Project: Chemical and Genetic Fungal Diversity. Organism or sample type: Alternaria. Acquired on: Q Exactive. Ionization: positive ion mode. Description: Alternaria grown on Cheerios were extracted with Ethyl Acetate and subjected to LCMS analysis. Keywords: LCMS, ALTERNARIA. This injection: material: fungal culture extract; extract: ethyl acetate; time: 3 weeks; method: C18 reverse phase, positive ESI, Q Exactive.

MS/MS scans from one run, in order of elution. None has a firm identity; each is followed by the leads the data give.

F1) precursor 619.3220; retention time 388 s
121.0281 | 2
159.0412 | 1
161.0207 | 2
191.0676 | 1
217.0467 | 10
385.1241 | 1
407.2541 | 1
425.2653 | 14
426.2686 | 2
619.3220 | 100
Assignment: Ion C35H48NaO8+, likely [M+Na]+ of C35H48O8; structure open. (p = 0.73).
Peak formulas, by exact mass: 121.0281 C7H5O2+; 159.0412 C8H8NaO2+; 161.0207 C7H6NaO3+; 191.0676 C9H12NaO3+; 217.0467 C10H10NaO4+; 385.1241 C19H22NaO7+; 407.2541 C25H36NaO3+; 425.2653 C25H38NaO4+; 619.3220 C35H48NaO8+ precursor

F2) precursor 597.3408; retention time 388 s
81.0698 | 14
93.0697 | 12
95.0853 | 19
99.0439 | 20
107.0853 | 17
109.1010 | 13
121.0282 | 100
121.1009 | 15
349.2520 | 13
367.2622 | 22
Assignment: Best ion formula, uncertain: C35H49O8+. (p = 0.77).
Peak formulas, by exact mass: 81.0698 C6H9+; 93.0697 C7H9+; 95.0853 C7H11+; 99.0439 C5H7O2+; 107.0853 C8H11+; 109.1010 C8H13+; 121.0282 C7H5O2+; 349.2520 C25H33O+; 367.2622 C25H35O2+

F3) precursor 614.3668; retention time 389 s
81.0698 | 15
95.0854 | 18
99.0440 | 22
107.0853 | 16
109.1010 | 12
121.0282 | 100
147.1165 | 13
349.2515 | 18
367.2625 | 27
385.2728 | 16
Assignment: Best ion formula, uncertain: C35H52NO8+. Another ion of the same compound would help confirm this. (p = 0.74).
Peak formulas, by exact mass: 81.0698 C6H9+; 95.0854 C7H11+; 99.0440 C5H7O2+; 107.0853 C8H11+; 109.1010 C8H13+; 121.0282 C7H5O2+; 147.1165 C11H15+; 349.2515 C25H33O+; 367.2625 C25H35O2+; 385.2728 C25H37O3+

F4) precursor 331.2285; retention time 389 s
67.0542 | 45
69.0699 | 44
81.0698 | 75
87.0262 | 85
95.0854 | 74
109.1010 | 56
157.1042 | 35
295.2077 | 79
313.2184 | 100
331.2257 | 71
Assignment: Best ion formula, uncertain: C21H31O3+. (p = 0.80).
Peak formulas, by exact mass: 67.0542 C5H7+; 69.0699 C5H9+; 81.0698 C6H9+; 95.0854 C7H11+; 109.1010 C8H13+; 331.2257 C21H31O3+ precursor

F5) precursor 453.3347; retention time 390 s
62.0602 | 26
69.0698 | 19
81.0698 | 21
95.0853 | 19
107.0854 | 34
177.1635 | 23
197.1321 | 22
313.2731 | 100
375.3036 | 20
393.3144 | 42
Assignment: Best ion formula, uncertain: C30H45O3+. (p = 0.76).
Peak formulas, by exact mass: 69.0698 C5H9+; 81.0698 C6H9+; 95.0853 C7H11+; 107.0854 C8H11+; 177.1635 C13H21+; 197.1321 C15H17+; 313.2731 C19H37O3+; 375.3036 C28H39+ loss of C2H6O3; 393.3144 C28H41O+ loss of C2H4O2

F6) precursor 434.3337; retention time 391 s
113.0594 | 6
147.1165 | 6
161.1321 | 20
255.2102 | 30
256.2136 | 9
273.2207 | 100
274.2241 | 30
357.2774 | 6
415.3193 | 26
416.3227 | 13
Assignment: Best ion formula, uncertain: C27H45O4+. What was isolated is the M+1 isotope of that ion. (p = 0.56)

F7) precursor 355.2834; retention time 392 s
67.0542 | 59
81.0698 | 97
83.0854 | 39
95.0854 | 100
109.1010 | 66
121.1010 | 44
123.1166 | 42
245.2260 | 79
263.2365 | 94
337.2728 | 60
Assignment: Ion C21H39O4+, likely [M+H]+ of C21H38O4; structure open. (p = 0.97).
Peak formulas, by exact mass: 67.0542 C5H7+; 81.0698 C6H9+; 83.0854 C6H11+; 95.0854 C7H11+; 109.1010 C8H13+; 123.1166 C9H15+; 245.2260 C18H29+; 263.2365 C18H31O+ loss of C3H8O3; 337.2728 C21H37O3+ loss of H2O

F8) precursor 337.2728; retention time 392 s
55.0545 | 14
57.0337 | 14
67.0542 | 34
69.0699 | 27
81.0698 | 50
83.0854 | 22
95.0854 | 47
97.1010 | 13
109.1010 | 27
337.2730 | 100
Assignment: Likely the lipid MG 18:2 (C21H38O4, [M+H-H2O]+). (p = 0.70).
Peak formulas, by exact mass: 55.0545 C4H7+; 57.0337 C3H5O+; 67.0542 C5H7+; 69.0699 C5H9+; 81.0698 C6H9+; 83.0854 C6H11+; 95.0854 C7H11+; 97.1010 C7H13+; 109.1010 C8H13+; 337.2730 C21H37O3+ precursor

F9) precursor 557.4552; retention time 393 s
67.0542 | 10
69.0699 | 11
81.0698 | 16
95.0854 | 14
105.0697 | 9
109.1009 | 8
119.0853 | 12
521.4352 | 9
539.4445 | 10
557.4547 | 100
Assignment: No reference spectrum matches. No confident formula. Precursor loses H2O to 539.4445, 2 H2O to 521.4352. Fragments with one fitting formula: 119.0853 C9H11+, 109.1009 C8H13+, 105.0697 C8H9+, 95.0854 C7H11+, 81.0698 C6H9+, 69.0699 C5H9+, 67.0542 C5H7+.

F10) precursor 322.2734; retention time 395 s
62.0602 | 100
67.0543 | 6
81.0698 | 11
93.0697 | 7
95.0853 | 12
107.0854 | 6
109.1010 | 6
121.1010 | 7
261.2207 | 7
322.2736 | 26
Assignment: A weak lead: NAE 18:3, C20H35NO2, [M+H]+. (p = 0.97).
Peak formulas, by exact mass: 62.0602 C2H8NO+; 67.0543 C5H7+; 81.0698 C6H9+; 93.0697 C7H9+; 95.0853 C7H11+; 107.0854 C8H11+; 109.1010 C8H13+; 261.2207 C18H29O+ loss of C2H7NO; 322.2736 C20H36NO2+ precursor

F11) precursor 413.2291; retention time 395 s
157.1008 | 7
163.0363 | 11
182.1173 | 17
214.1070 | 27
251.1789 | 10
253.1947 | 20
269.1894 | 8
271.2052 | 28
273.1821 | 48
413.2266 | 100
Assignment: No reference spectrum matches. No confident formula. Fragments with one fitting formula: 157.1008 C12H13+.

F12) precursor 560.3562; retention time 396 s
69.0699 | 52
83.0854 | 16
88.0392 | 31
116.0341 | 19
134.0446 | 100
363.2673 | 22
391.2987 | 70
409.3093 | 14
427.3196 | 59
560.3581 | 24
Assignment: Ion C32H50NO7+, likely [M+H]+ of C32H49NO7; structure open. (p = 0.81).
Peak formulas, by exact mass: 69.0699 C5H9+; 83.0854 C6H11+; 88.0392 C3H6NO2+; 116.0341 C4H6NO3+; 134.0446 C4H8NO4+; 363.2673 C26H35O+; 391.2987 C28H39O+; 409.3093 C28H41O2+; 427.3196 C28H43O3+; 560.3581 C32H50NO7+ precursor

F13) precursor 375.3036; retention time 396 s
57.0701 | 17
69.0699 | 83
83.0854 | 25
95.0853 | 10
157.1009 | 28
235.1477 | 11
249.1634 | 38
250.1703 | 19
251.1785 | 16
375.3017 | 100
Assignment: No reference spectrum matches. Ranked ion formulas (unconfirmed): C28H39+, score 0.89. If C28H39+: fragments: 251.1785 C19H23+, 249.1634 C19H21+, 235.1477 C18H19+, 157.1009 C12H13+, 95.0853 C7H11+, 83.0854 C6H11+, 69.0699 C5H9+, 57.0701 C4H9+.

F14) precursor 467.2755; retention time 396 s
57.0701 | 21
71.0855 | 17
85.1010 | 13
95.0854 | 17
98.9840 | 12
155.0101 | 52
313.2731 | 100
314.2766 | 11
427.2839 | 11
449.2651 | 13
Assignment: Best ion formula, uncertain: C22H44O8P+. (p = 0.68).
Peak formulas, by exact mass: 57.0701 C4H9+; 71.0855 C5H11+; 85.1010 C6H13+; 95.0854 C7H11+; 98.9840 H4O4P+; 155.0101 C3H8O5P+; 313.2731 C19H37O3+; 449.2651 C22H42O7P+ loss of H2O

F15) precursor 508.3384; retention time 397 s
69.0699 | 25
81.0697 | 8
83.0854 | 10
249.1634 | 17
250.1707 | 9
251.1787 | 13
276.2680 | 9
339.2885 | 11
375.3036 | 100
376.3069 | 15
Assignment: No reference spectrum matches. Ranked ion formulas (unconfirmed): C25H51NO7P+, score 0.57. If right, neutral C25H50NO7P, [M+H]+. If C25H51NO7P+: peaks explained: 339.2885 C21H39O3+, 276.2680 C19H34N+, 251.1787 C19H23+, 249.1634 C19H21+, 83.0854 C6H11+, 81.0697 C6H9+, 69.0699 C5H9+.
